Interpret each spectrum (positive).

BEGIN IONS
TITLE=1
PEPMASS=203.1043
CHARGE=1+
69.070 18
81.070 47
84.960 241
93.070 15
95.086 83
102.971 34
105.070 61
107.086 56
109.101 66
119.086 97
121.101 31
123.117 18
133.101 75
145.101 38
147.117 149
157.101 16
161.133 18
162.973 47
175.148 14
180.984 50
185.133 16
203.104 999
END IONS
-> Small ions: 119.086 C9H11+, 109.101 C8H13+, 107.086 C8H11+, 105.070 C8H9+, 95.086 C7H11+, 93.070 C7H9+, 81.070 C6H9+, 69.070 C5H9+. Retention 221 s.

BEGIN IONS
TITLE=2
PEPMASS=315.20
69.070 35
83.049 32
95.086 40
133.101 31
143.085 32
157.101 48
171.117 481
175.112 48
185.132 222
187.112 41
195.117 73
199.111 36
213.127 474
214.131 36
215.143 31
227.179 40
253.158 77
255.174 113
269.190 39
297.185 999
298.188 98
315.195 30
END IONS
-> Reads as calcium adduct ion (CaC16H34NCl+). Retention 213 s.

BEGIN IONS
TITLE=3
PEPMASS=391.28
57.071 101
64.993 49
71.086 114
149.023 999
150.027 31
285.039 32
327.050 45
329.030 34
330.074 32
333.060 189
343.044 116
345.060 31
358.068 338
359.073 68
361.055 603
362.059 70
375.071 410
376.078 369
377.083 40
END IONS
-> Small ions: 71.086 C5H11+, 57.071 C4H9+. Retention 221 s.

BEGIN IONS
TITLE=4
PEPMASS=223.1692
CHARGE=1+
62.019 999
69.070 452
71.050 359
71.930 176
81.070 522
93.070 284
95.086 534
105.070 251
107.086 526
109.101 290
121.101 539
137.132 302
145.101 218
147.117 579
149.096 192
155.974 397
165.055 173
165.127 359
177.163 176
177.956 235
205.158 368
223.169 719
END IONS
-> Small ions: 137.132 C10H17+, 109.101 C8H13+, 107.086 C8H11+, 105.070 C8H9+, 95.086 C7H11+, 93.070 C7H9+, 81.070 C6H9+, 71.050 C4H7O+, 69.070 C5H9+. Retention 208 s.

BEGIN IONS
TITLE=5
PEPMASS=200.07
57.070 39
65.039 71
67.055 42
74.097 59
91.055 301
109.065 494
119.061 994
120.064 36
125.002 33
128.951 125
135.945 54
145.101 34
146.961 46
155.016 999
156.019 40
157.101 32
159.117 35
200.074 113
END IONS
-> Small ions: 119.061 C7H7N2+, 109.065 C7H9O+, 91.055 C7H7+, 74.097 C4H12N+, 65.039 C5H5+. Commonly read as 91.055 (benzyl or tropylium), though other structures fit. Retention 218 s.

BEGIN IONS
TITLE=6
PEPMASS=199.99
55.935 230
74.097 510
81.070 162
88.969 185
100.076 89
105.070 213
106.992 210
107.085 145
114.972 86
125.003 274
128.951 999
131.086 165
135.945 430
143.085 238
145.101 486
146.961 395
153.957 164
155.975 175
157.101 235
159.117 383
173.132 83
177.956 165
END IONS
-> Reads as iron adduct ion (FeC4H13O3Cl+). Retention 212 s.

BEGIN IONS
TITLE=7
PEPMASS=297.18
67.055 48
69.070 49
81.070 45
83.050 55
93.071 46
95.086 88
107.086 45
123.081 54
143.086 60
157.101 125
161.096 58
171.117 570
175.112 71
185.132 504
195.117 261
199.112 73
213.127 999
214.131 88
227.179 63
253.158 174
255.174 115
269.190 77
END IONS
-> Small ions: 123.081 C8H11O+, 95.086 C7H11+, 83.050 C5H7O+. Retention 214 s.

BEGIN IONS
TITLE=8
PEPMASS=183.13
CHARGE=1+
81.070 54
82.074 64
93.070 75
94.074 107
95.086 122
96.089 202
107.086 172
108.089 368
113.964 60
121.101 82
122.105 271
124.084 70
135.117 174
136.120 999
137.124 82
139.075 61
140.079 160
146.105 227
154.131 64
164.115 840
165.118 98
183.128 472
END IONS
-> Unknown. Retention 222 s.

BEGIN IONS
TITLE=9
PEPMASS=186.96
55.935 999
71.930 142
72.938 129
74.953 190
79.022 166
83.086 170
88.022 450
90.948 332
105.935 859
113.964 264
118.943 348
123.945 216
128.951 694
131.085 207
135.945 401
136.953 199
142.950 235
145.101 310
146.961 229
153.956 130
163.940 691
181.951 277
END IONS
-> Reads as inorganic or metal-containing ion. Retention 212 s.

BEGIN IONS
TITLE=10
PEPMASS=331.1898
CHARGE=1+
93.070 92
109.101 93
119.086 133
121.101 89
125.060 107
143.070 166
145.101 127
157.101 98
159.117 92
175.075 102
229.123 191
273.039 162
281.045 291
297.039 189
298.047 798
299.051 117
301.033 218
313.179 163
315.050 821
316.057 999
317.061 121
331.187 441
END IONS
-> Small ions: 159.117 C12H15+, 157.101 C12H13+, 145.101 C11H13+, 125.060 C7H9O2+, 119.086 C9H11+, 109.101 C8H13+, 93.070 C7H9+. Retention 209 s.

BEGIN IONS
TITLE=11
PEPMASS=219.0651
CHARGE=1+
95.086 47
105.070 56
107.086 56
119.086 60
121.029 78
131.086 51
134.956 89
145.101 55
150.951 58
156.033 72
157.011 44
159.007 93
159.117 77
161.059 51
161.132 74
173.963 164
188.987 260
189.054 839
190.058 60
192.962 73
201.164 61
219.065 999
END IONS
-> Small ions: 131.086 C10H11+, 105.070 C8H9+. Retention 213 s.

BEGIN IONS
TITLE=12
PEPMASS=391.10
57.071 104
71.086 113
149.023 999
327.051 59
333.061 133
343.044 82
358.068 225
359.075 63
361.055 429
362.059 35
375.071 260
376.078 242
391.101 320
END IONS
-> Small ions: 71.086 C5H11+, 57.071 C4H9+. Retention 222 s.

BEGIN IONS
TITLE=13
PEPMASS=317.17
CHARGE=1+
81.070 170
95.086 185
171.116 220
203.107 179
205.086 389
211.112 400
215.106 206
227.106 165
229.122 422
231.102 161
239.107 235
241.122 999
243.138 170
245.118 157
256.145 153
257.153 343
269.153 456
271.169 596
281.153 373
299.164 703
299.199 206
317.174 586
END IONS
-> Small ions: 95.086 C7H11+, 81.070 C6H9+. Retention 219 s.

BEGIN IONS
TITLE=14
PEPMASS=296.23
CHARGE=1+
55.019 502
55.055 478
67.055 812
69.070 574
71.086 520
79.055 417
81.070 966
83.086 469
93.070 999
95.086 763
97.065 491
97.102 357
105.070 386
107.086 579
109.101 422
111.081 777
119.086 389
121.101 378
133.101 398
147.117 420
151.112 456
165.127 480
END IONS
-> Ion formula probably C18H31O3+. What was isolated is the M+1 isotope of that ion. Retention 213 s.

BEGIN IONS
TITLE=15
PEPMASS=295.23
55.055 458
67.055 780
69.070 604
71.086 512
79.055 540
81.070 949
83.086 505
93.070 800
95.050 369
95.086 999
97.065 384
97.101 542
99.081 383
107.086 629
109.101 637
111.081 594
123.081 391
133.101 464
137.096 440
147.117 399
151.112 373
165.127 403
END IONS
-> Small ions: 95.086 C7H11+, 95.050 C6H7O+, 93.070 C7H9+, 83.086 C6H11+, 81.070 C6H9+, 79.055 C6H7+, 71.086 C5H11+, 69.070 C5H9+, 67.055 C5H7+, 55.055 C4H7+. Retention 216 s.

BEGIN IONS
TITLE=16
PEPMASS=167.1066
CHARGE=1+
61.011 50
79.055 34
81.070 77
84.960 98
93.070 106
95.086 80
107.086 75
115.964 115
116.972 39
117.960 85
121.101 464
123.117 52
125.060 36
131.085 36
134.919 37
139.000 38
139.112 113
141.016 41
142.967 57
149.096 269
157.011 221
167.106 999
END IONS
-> Small ions: 125.060 C7H9O2+, 107.086 C8H11+, 95.086 C7H11+, 93.070 C7H9+, 81.070 C6H9+, 79.055 C6H7+. Retention 218 s.

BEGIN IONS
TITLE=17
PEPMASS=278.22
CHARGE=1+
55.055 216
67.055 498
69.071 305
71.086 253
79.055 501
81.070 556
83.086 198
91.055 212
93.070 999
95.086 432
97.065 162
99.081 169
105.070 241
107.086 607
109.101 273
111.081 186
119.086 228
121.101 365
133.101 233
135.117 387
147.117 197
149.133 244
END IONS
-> Ion formula probably C18H29O2+. What was isolated is the M+1 isotope of that ion. Retention 215 s.

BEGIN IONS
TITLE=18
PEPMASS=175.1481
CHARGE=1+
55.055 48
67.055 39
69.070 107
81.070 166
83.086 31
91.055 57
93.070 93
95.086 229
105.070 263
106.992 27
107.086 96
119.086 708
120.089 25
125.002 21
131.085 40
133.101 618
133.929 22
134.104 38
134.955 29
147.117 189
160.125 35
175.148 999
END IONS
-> Small ions: 131.085 C10H11+, 119.086 C9H11+, 107.086 C8H11+, 105.070 C8H9+, 95.086 C7H11+, 93.070 C7H9+, 91.055 C7H7+, 81.070 C6H9+, 69.070 C5H9+, 67.055 C5H7+, 55.055 C4H7+. Retention 220 s.

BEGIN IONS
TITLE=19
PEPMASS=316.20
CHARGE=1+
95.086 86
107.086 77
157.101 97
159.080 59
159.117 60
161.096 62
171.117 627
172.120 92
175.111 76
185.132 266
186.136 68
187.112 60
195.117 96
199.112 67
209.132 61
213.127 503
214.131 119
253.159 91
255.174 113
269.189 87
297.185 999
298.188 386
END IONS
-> Ion formula probably C20H27O3+. What was isolated is the M+1 isotope of that ion. Retention 217 s.

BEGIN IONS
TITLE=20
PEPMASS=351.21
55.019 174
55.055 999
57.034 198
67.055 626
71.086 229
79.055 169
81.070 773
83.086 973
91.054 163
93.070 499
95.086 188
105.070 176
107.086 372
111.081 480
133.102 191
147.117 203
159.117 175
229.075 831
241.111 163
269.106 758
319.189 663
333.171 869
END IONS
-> Small ions: 159.117 C12H15+, 111.081 C7H11O+, 107.086 C8H11+, 105.070 C8H9+, 95.086 C7H11+, 93.070 C7H9+, 91.054 C7H7+, 83.086 C6H11+, 81.070 C6H9+, 79.055 C6H7+, 71.086 C5H11+, 67.055 C5H7+, 57.034 C3H5O+, 55.055 C4H7+, 55.019 C3H3O+. Commonly read as 91.054 (benzyl or tropylium), though other structures fit. Retention 215 s.

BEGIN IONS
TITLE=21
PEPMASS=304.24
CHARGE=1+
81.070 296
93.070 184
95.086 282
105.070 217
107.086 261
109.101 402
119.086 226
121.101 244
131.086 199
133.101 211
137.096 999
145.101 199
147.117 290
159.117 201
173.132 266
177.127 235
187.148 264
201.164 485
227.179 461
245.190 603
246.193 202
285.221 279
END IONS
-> Small ions: 173.132 C13H17+, 159.117 C12H15+, 145.101 C11H13+, 131.086 C10H11+, 119.086 C9H11+, 109.101 C8H13+, 107.086 C8H11+, 105.070 C8H9+, 95.086 C7H11+, 93.070 C7H9+, 81.070 C6H9+. Retention 219 s.

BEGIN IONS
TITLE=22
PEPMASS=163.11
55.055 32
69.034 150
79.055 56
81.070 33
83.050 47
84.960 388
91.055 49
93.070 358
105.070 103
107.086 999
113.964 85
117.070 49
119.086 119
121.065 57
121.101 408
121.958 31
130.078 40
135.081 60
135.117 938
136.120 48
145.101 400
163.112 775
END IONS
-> Small ions: 145.101 C11H13+, 121.065 C8H9O+, 119.086 C9H11+, 107.086 C8H11+, 105.070 C8H9+, 93.070 C7H9+, 69.034 C4H5O+. Retention 221 s.

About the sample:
Sample origin: Euphorbiaceae
Acquired on: Q-Exactive Plus
Preparation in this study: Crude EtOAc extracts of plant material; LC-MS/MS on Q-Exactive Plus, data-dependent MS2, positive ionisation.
Setting: New Caledonia
Extract: ethyl acetate
Method: Q-Exactive Plus, ddMS2, positive mode
Material: plant crude extract
Project: New Caledonian Euphorbiaceae part2
